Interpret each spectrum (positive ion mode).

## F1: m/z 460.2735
s [above 33% of base peak] at m/z 73.028 [C3H5O2+] 89.059 [C4H9O2+] 117.054 [C5H9O3+] 133.086 [C6H13O3+].
m [8-33%] at m/z 161.081 [C7H13O4+] 177.112 [C8H17O4+] 460.275 [precursor].
w [below 8%] at m/z 59.049 87.044 [C4H7O2+] 104.106 107.070 [C4H11O3+] 131.069 175.097 184.073 205.107 [C9H17O5+] 221.137 327.201 351.141 379.138 397.148 407.131 414.158 415.251 425.138 442.187.
[M+NH4]+ of C19H38O11, probably COC(=O)COCCOCCOCCOCCOCCOCCOCCOCCO. Likely class: Carboxylic acids and derivatives. RT 6.2 min.
Candidates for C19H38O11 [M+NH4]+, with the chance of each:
  COC(=O)COCCOCCOCCOCCOCCOCCOCCOCCO (0.71)
  O=C(O)CCOCCOCCOCCOCCOCCOCCOCCOCCO (0.05)
  none of these (0.24)

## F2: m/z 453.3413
s [above 33% of base peak] at m/z 435.332 [C24H43N4O3+ (loss of H2O)] 453.342 [precursor].
m [8-33%] at m/z 209.164 [C12H21N2O+] 210.148 [C12H20NO2+] 336.227 [C18H30N3O3+ (loss of C6H15NO)].
w [below 8%] at m/z 100.112 [C6H14N+] 226.191 [C12H24N3O+] 227.175 228.158 322.249 326.279 [C18H36N3O2+ (loss of C6H9NO2)] 335.244 417.321.
Tentatively O=C1CCCCC(=O)NCCCCCCNC(=O)CCCCC(=O)NCCCCCCN1 (C24H44N4O4, [M+H]+). RT 6.4 min.
Candidates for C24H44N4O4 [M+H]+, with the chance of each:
  O=C1CCCCC(=O)NCCCCCCNC(=O)CCCCC(=O)NCCCCCCN1 (0.64)
  O=C1CCCCCNC(=O)CCCCCNC(=O)CCCCCNC(=O)CCCCCN1 (0.08)
  none of these (0.28)

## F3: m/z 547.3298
s [above 33% of base peak] at m/z 89.059 [C4H9O2+] 133.086 [C6H13O3+].
m [8-33%] at m/z 87.044 [C4H7O2+] 107.070 [C4H11O3+] 177.112 [C8H17O4+].
w [below 8%] at m/z 131.070 [C6H11O3+].
[M+H]+ of C24H50O13, probably dodecaethylene glycol, OCCOCCOCCOCCOCCOCCOCCOCCOCCOCCOCCOCCO. RT 6.5 min.
Candidates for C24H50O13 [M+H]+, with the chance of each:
  dodecaethylene glycol, OCCOCCOCCOCCOCCOCCOCCOCCOCCOCCOCCOCCO (0.84)
  none of these (0.16)

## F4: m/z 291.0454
s [above 33% of base peak] at m/z 243.043 [C9H11N2O4S+ (loss of CH4S)].
m [8-33%] at m/z 130.050 [C5H8NO3+ (loss of C5H7NOS2)] 140.016 [C6H6NOS+ (loss of C4H9NO3S)] 188.020 [C7H10NOS2+ (loss of C3H5NO3)].
w [below 8%] at m/z 109.052 112.039 142.032 142.049 168.011 [C7H6NO2S+ (loss of C3H9NO2S)] 215.048 245.114 273.119.
Likely formula C10H14N2O4S2 ([M+H]+, ion C10H15N2O4S2+). RT 6.5 min.

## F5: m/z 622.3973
s [above 33% of base peak] at m/z 89.059 [C4H9O2+] 133.086 [C6H13O3+].
m [8-33%] at m/z 87.044 [C4H7O2+] 107.070 [C4H11O3+] 177.112 [C8H17O4+].
w [below 8%] at m/z 103.039 104.106 117.091 131.070 [C6H11O3+] 151.097 175.096 184.073 221.139.
Likely formula C27H56O14 ([M+NH4]+, ion C27H60NO14+). RT 6.5 min.
Candidates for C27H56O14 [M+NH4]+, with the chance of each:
  COCCOCCOCCOCCOCCOCCOCCOCCOCCOCCOCCOCCOCCO (0.24)
  OCCOCCOCCOCCOCCOCCOCCCOCCOCCOCCOCCOCCOCCO (in silico) (0.04)
  CC(COCCOCCOCCOCCOCCOCCO)OCCOCCOCCOCCOCCOCCO (in silico) (0.03)
  CC(O)COCCOCCOCCOCCOCCOCCOCCOCCOCCOCCOCCOCCO (in silico) (0.03)
  none of these (0.66)

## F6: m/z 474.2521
s [above 33% of base peak] at m/z 103.039 [C4H7O3+] 117.054 [C5H9O3+].
m [8-33%] at m/z 161.081 [C7H13O4+].
w [below 8%] at m/z 59.049 [C3H7O+] 87.044 [C4H7O2+] 89.059 [C4H9O2+] 103.075 [C5H11O2+] 131.070 133.086 [C6H13O3+] 147.065 [C6H11O4+] 147.102 163.096.
[M+NH4]+ of C19H36O12, probably COC(=O)COCCOCCOCCOCCOCCOCCOCCOCC(=O)O. RT 6.6 min.
Candidates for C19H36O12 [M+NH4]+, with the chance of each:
  COC(=O)COCCOCCOCCOCCOCCOCCOCCOCC(=O)O (0.72)
  none of these (0.28)

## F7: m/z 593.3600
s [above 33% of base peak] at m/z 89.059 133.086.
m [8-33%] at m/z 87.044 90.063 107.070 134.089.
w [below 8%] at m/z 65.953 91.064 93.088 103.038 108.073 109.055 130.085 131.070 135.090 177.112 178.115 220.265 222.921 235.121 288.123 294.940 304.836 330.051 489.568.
Fragments with one fitting formula: 133.086 C6H13O3+, 131.070 C6H11O3+, 107.070 C4H11O3+, 89.059 C4H9O2+, 87.044 C4H7O2+. No confident formula. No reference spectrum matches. RT 6.7 min.

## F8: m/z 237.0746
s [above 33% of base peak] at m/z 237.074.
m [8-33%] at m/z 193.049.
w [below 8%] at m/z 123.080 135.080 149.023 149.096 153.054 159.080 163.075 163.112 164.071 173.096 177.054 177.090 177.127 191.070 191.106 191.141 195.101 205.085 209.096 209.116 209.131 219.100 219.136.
Tentative formulas, best first: C12H13O5+, score 0.87. If right, neutral C12H12O5, [M+H]+. Under C12H13O5+: fragments: 193.049 C10H9O4+, 191.070 C11H11O3+, 163.075 C10H11O2+, 149.096 C10H13O+, 149.023 C8H5O3+. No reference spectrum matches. RT 6.8 min.

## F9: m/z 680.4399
s [above 33% of base peak] at m/z 89.059 [C4H9O2+] 133.086 [C6H13O3+].
m [8-33%] at m/z 87.044 [C4H7O2+] 107.070 [C4H11O3+] 177.112 [C8H17O4+].
w [below 8%] at m/z 104.107 117.090 131.070 [C6H11O3+] 151.096 175.096 184.073.
Likely formula C30H62O15 ([M+NH4]+, ion C30H66NO15+). Likely class: Organooxygen compounds. RT 6.8 min.
Candidates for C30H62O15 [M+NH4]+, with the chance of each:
  CCOCCOCCOCCOCCOCCOCCOCCOCCOCCOCCOCCOCCOCCOCCO (0.43)
  OCCOCCOCCOCCOCCOCCOCCCCOCCOCCOCCOCCOCCOCCOCCO (0.17)
  none of these (0.40)

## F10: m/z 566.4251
s [above 33% of base peak] at m/z 435.332 [C24H43N4O3+ (loss of C6H13NO2)] 548.416 [C30H54N5O4+ (loss of H2O)] 566.427 [precursor].
m [8-33%] at m/z 209.165 [C12H21N2O+] 228.159 [C12H22NO3+] 322.248 [C18H32N3O2+] 341.242 [C18H33N2O4+] 453.343 [C24H45N4O4+ (loss of C6H11NO)] 549.419.
w [below 8%] at m/z 96.081 114.091 [C6H12NO+] 210.168 226.191 [C12H24N3O+] 227.175 321.264 323.256 339.275 [C18H35N4O2+] 340.257 434.349 436.336 452.359 454.347.
Likely formula C30H55N5O5 ([M+H]+, ion C30H56N5O5+). RT 6.8 min.
Candidates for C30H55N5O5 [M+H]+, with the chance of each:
  O=C1CCCCCNC(=O)CCCCCNC(=O)CCCCCNC(=O)CCCCCNC(=O)CCCCCN1 (0.45)
  none of these (0.55)

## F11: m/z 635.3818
s [above 33% of base peak] at m/z 89.059 [C4H9O2+] 133.086 [C6H13O3+].
m [8-33%] at m/z 87.044 [C4H7O2+] 107.070 [C4H11O3+] 177.112 [C8H17O4+].
w [below 8%] at m/z 130.086 131.070 [C6H11O3+] 175.096.
[M+H]+ of C28H58O15, probably HO-PEG14-OH, OCCOCCOCCOCCOCCOCCOCCOCCOCCOCCOCCOCCOCCOCCO. RT 6.9 min.
Candidates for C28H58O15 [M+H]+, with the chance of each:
  HO-PEG14-OH, OCCOCCOCCOCCOCCOCCOCCOCCOCCOCCOCCOCCOCCOCCO (0.83)
  none of these (0.17)

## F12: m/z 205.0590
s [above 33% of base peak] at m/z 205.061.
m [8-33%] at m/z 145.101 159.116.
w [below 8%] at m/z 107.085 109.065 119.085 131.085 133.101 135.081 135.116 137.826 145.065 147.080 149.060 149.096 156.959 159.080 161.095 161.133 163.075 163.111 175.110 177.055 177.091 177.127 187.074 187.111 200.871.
Ion formula C6H15NaO4P+; adduct and structure open. Another ion of the same compound would help confirm this. RT 6.9 min.

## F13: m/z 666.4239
s [above 33% of base peak] at m/z 89.059 [C4H9O2+] 133.085 [C6H13O3+].
m [8-33%] at m/z 87.044 [C4H7O2+] 103.039 [C4H7O3+] 107.070 [C4H11O3+] 177.112 [C8H17O4+].
w [below 8%] at m/z 117.091 130.086 131.070 [C6H11O3+] 147.065 151.096 175.096 184.073.
Likely formula C29H60O15 ([M+NH4]+, ion C29H64NO15+). Likely class: Organooxygen compounds. RT 7.0 min.
Candidates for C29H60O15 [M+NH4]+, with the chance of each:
  COCCOCCOCCOCCOCCOCCOCCOCCOCCOCCOCCOCCOCCOCCO (0.16)
  OCCOCCOCCOCCOCCOCCOCCCOCCOCCOCCOCCOCCOCCOCCO (in silico) (0.06)
  none of these (0.78)

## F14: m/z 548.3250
s [above 33% of base peak] at m/z 73.028 [C3H5O2+] 89.059 [C4H9O2+] 114.091 133.086 [C6H13O3+] 209.165 322.248 339.275 435.332.
m [8-33%] at m/z 87.044 [C4H7O2+] 117.054 [C5H9O3+] 177.112 [C8H17O4+] 205.107 [C9H17O5+] 226.191 228.159 [C12H22NO3+] 321.264 [C20H35NO2+•] 434.348 436.336 452.359.
w [below 8%] at m/z 107.070 [C4H11O3+] 131.070 [C6H11O3+] 161.081 [C7H13O4+] 208.180 210.148 [C12H20NO2+] 210.168 323.259 340.284 [C20H38NO3+] 341.242 453.362.
Best ion formula, uncertain: C23H50NO13+. RT 7.1 min.

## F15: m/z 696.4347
s [above 33% of base peak] at m/z 89.059 [C4H9O2+] 133.086 [C6H13O3+].
m [8-33%] at m/z 87.044 [C4H7O2+] 107.070 [C4H11O3+] 177.112 [C8H17O4+].
w [below 8%] at m/z 117.091 131.070 [C6H11O3+] 175.096.
[M+NH4]+ of C30H62O16, probably HO-PEG15-OH, OCCOCCOCCOCCOCCOCCOCCOCCOCCOCCOCCOCCOCCOCCOCCO. Likely class: Organooxygen compounds. RT 7.1 min.
Candidates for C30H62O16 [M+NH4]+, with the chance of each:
  HO-PEG15-OH, OCCOCCOCCOCCOCCOCCOCCOCCOCCOCCOCCOCCOCCOCCOCCO (0.89)
  none of these (0.11)

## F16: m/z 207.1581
s [above 33% of base peak] at m/z 89.059 [C4H9O2+ (loss of C6H14O2)].
m [8-33%] at m/z 101.096 [C6H13O+ (loss of C4H10O3)] 107.070 [C4H11O3+ (loss of C6H12O)] 133.086 [C6H13O3+ (loss of C4H10O)] 149.023 151.096 [C6H15O4+ (loss of C4H8)] 161.096.
w [below 8%] at m/z 55.054 57.070 [C4H9+ (loss of C6H14O4)] 83.085 [C6H11+ (loss of C4H12O4)] 88.039 119.085 130.087 145.122 [C8H17O2+ (loss of C2H6O2)] 147.080 147.116 149.096 151.076 161.060 161.132 163.112 165.090 179.071 179.107 189.054 189.090 189.126 192.094.
Tentatively Triethylene glycol monobutyl ether, CCCCOCCOCCOCCO (C10H22O4, [M+H]+). Likely class: Organooxygen compounds. RT 7.1 min.
Candidates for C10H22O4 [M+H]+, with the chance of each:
  Triethylene glycol monobutyl ether, CCCCOCCOCCOCCO (0.64)
  none of these (0.36)

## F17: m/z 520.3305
s [above 33% of base peak] at m/z 87.044 [C4H7O2+] 89.059 [C4H9O2+] 131.070 [C6H11O3+] 133.086 [C6H13O3+].
m [8-33%] at m/z 113.059 [C6H9O2+] 175.096 [C8H15O4+] 177.112 [C8H17O4+].
w [below 8%] at m/z 95.049 103.075 [C5H11O2+] 107.070 [C4H11O3+] 117.091 147.102 157.086 184.074 219.123.
Tentatively undecaethylene glycol, OCCOCCOCCOCCOCCOCCOCCOCCOCCOCCOCCO (C22H46O12, [M+NH4]+). RT 7.1 min.
Candidates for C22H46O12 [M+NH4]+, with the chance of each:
  undecaethylene glycol, OCCOCCOCCOCCOCCOCCOCCOCCOCCOCCOCCO (0.70)
  none of these (0.30)

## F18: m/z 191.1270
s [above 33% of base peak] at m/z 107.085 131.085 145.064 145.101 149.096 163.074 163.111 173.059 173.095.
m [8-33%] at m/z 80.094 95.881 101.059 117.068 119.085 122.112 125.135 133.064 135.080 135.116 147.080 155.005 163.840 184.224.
Best ion formula, uncertain: C9H19O4+. The call may need more than this one scan. RT 7.1 min.

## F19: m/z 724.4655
s [above 33% of base peak] at m/z 89.059 [C4H9O2+] 133.086 [C6H13O3+].
m [8-33%] at m/z 87.044 [C4H7O2+] 107.070 [C4H11O3+] 177.112 [C8H17O4+].
w [below 8%] at m/z 73.065 117.091 130.086 131.070 [C6H11O3+] 175.096 221.139.
Best ion formula, uncertain: C32H70NO16+. RT 7.2 min.
Candidates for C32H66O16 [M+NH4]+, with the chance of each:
  OCCOCCOCCOCCOCCOCCOCCOCCCCOCCOCCOCCOCCOCCOCCOCCO (in silico) (0.11)
  CCOCCOCCOCCOCCOCCOCCOCCOCCOCCOCCOCCOCCOCCOCCOCCO (0.04)
  none of these (0.85)

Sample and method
Source given for the study: environmental samples
MS platform: LTQ Orbitrap Elite
Extract: solid phase extraction, PPL 200 mg
Material: bulk seawater dissolved organic matter
Data set: IIN - SeaScape2019 Bloom1+2 Bulk Water Community Metabolome (DOM)
Tags: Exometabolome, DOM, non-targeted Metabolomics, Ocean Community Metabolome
